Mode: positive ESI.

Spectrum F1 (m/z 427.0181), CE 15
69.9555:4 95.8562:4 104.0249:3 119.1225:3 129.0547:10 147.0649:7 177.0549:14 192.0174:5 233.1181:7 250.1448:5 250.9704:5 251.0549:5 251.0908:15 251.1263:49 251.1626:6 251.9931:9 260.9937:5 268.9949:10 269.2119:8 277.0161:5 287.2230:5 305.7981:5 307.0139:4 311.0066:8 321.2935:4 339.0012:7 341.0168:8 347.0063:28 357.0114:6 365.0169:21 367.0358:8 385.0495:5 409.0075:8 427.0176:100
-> Neutral losses: H2O to 409.0075, C3H2O3 to 341.0168. Low-mass fragments fit 129.0547 C6H9O3+.

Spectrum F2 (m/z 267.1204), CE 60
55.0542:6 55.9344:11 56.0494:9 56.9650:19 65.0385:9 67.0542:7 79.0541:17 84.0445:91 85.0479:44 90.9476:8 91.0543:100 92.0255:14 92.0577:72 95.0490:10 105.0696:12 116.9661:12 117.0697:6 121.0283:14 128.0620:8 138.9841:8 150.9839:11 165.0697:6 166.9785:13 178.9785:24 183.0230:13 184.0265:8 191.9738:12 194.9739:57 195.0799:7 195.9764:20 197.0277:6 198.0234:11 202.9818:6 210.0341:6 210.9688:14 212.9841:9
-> Low-mass fragments fit 105.0696 C8H9+, 95.0490 C6H7O+, 91.0543 C7H7+, 84.0445 C4H6NO+, 79.0541 C6H7+, 67.0542 C5H7+, 65.0385 C5H5+, 56.0494 C3H6N+. Commonly read as 91.0543 (benzyl or tropylium), 84.0445 (glutamate or glutamine fragment), though other structures fit.

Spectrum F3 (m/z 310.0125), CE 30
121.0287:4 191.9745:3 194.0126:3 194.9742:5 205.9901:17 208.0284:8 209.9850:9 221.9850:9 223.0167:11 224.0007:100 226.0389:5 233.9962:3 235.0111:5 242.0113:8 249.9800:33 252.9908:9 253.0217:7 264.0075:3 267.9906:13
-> Likely metal adduct ion. Estimated probability 0.63.

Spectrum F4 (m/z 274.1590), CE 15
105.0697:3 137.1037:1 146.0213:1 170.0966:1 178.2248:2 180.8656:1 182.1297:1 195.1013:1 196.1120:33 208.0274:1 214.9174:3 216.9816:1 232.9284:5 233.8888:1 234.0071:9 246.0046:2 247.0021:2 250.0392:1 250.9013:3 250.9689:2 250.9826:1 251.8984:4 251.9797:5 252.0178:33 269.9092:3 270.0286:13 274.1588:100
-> Ion formula C20H20N+; adduct and structure open. This scan alone may not settle the call.

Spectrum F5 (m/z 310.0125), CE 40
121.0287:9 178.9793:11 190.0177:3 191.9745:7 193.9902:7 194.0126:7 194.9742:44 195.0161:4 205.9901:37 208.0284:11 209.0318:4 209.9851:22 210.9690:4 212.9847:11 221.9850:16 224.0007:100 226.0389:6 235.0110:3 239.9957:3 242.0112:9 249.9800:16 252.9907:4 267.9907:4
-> Likely metal adduct ion. Estimated probability 0.63.

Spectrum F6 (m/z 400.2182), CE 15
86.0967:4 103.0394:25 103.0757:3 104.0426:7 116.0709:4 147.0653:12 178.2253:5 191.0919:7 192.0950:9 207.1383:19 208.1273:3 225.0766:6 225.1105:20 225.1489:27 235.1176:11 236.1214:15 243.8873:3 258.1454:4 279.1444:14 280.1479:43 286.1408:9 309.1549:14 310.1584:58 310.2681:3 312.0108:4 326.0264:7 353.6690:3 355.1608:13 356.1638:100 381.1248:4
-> Ion formula C16H34NO10+; adduct and structure open. This scan alone may not settle the call. Much of the strong signal is not assigned to this ion.

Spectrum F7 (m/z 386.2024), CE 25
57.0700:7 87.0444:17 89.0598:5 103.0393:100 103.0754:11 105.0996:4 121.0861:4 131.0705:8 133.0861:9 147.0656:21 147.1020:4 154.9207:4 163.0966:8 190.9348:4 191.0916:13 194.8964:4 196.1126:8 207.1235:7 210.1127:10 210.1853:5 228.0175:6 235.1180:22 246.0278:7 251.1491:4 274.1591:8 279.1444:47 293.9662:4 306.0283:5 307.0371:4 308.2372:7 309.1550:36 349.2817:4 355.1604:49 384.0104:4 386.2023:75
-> [M+NH4]+ of C15H28O10; best candidate, uncertain: COC(=O)COCCOCCOCCOCCOCCOCC(=O)O. Estimated probability 0.56.
Ranked candidates for C15H28O10 [M+NH4]+: COC(=O)COCCOCCOCCOCCOCCOCC(=O)O, p=56%; other, p=44%

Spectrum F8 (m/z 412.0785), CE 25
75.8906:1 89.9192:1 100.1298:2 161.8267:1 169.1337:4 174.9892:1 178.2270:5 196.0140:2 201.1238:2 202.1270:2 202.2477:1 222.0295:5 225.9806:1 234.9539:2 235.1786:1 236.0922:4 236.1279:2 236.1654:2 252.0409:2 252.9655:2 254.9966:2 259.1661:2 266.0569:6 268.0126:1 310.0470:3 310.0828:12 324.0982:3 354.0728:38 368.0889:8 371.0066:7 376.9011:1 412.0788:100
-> Candidate ion formulas, none certain: C11H20N5O8P2+ 0.26. Neutral losses: CO2 to 368.0889. Low-mass fragments fit 169.1337 C9H17N2O+.

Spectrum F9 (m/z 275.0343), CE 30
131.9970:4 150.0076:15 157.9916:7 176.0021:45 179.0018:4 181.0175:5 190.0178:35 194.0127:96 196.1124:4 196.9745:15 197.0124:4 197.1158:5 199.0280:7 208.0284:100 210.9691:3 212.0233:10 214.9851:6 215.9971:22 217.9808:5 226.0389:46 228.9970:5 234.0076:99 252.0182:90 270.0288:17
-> Likely metal adduct ion. Estimated probability 0.74.

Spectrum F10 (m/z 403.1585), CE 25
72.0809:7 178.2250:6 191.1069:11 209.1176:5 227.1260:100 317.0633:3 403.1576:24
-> Likely formula C16H28O10 ([M+Na]+, ion C16H28NaO10+). Estimated probability 0.84.

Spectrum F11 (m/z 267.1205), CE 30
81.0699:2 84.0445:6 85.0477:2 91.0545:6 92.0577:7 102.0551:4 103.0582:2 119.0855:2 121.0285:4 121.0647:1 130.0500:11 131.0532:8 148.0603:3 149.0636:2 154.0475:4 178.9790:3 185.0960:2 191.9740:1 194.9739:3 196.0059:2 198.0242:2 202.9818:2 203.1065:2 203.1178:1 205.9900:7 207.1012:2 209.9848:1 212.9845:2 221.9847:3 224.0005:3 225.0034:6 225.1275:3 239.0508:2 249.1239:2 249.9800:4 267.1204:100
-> Best ion formula, uncertain: C12H20NaO5+. This spectrum alone may not be enough to confirm it.

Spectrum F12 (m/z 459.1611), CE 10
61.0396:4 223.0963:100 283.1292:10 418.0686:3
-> Candidate ion formulas, none certain: C19H27N2O11+ 0.37.

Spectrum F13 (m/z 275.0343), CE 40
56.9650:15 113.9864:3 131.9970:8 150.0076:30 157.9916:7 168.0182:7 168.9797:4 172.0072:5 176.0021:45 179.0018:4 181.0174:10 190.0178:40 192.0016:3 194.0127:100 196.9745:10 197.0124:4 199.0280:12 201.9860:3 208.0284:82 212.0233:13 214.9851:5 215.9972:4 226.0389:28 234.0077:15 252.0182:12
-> Reads as calcium adduct ion (CaC11H11N2O4+). Estimated probability 0.74.

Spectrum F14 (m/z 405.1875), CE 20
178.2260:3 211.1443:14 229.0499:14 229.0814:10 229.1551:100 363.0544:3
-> Candidate ion formulas, none certain: C17H29N2O9+ 0.18. Neutral losses: C6H8O6 to 229.1551.

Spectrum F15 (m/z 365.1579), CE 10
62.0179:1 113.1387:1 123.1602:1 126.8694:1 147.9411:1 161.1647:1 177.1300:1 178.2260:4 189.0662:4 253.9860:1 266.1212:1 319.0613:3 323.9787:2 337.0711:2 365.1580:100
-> Ion formula C14H30KO8+; adduct and structure open. Another ion of the same compound would help confirm this.

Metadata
Source given for the study: Homo sapiens
Dataset: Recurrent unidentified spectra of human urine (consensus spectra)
